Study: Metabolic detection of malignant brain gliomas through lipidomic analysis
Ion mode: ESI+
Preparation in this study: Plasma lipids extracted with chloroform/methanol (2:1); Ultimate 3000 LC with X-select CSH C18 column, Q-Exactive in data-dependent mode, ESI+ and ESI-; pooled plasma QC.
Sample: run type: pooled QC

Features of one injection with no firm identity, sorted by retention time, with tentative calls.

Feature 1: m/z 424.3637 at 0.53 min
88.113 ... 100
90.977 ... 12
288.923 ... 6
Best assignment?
Ion formula probably C22H50NO6+. A better scan would help confirm this.

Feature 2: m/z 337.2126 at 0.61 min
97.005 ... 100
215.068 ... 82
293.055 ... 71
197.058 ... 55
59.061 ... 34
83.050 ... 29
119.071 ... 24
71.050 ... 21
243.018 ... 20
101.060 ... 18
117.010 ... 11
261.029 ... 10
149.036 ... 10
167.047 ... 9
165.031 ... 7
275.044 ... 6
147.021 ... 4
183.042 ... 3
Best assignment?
Low-mass fragments fit 119.071 C5H11O3+, 83.050 C5H7O+, 71.050 C4H7O+, 59.061 C2H7N2+. No formula scored well. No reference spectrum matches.

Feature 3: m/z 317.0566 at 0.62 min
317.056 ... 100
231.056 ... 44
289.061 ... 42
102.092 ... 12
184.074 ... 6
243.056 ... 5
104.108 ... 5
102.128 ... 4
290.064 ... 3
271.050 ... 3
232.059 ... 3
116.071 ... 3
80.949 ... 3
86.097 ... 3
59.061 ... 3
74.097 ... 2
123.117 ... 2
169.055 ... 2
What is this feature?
Low-mass fragments fit 116.071 C5H10NO2+, 104.108 C5H14NO+, 102.128 C6H16N+, 86.097 C5H12N+, 74.097 C4H12N+, 59.061 C2H7N2+. Ranked ion formulas (unconfirmed): C12H15Cl2N4O2+ (score 0.29, explains 78%); C13H14N2NaO4S+ (score 0.16, explains 78%). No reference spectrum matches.

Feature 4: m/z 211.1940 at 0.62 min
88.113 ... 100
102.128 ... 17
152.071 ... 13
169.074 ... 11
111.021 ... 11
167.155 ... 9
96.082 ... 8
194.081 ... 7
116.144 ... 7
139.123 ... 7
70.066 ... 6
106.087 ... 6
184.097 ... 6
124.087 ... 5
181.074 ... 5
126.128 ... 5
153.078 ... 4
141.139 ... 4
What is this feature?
Low-mass fragments fit 167.155 C10H19N2+, 139.123 C8H15N2+, 126.128 C8H16N+, 116.144 C7H18N+, 102.128 C6H16N+, 96.082 C6H10N+, 88.113 C5H14N+, 70.066 C4H8N+. No formula scored well. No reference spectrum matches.

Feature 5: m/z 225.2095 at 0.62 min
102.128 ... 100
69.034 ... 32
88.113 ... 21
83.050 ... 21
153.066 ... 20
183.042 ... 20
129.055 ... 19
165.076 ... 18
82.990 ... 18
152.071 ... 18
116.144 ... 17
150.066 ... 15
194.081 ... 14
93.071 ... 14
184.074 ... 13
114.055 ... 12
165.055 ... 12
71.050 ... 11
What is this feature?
Low-mass fragments fit 116.144 C7H18N+, 102.128 C6H16N+, 88.113 C5H14N+. No formula scored well. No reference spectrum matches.

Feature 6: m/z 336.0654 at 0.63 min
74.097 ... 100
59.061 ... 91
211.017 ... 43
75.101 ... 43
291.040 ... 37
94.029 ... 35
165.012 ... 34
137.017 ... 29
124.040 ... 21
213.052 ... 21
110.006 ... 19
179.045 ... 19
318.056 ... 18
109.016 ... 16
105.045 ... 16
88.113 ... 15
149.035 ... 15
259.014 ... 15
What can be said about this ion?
Likely formula C14H13N3O5S ([M+H]+, ion C14H14N3O5S+).
Fragment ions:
- 59.061 = C2H7N2+
- 94.029 = C5H4NO+
- 105.045 = C6H5N2+
- 109.016 = C5H3NO2+•
- 110.006 = C5H4NS+
- 124.040 = C6H6NO2+
- 137.017 = C6H5N2S+ (loss of C8H9NO5)
- 149.035 = C7H5N2O2+ (loss of C7H9NO3S)
- 165.012 = C7H5N2OS+ (loss of C7H9NO4)
- 179.045 = C8H7N2O3+ (loss of C6H7NO2S)
- 211.017 = C8H7N2O3S+ (loss of C6H7NO2)
- 213.052 = C8H9N2O5+ (loss of C6H5NS)
- 318.056 = C14H12N3O4S+ (loss of H2O)

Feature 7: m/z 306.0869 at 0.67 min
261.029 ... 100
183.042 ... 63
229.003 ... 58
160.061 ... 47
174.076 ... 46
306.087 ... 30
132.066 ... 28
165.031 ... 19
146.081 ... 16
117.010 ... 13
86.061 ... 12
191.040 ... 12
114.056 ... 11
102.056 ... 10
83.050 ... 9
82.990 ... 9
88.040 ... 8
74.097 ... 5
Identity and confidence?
Low-mass fragments fit 146.081 C6H12NO3+, 132.066 C5H10NO3+, 114.056 C5H8NO2+, 102.056 C4H8NO2+, 88.040 C3H6NO2+, 86.061 C4H8NO+, 83.050 C5H7O+, 74.097 C4H12N+. No formula scored well. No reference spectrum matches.

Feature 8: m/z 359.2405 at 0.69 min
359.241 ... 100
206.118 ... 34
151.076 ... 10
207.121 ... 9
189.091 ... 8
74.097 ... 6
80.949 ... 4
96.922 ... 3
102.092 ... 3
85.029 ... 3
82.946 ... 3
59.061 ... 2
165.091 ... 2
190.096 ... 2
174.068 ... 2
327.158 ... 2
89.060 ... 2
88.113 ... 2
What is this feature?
Ion formula probably C17H36NaO6+. This ion alone may not settle the call.
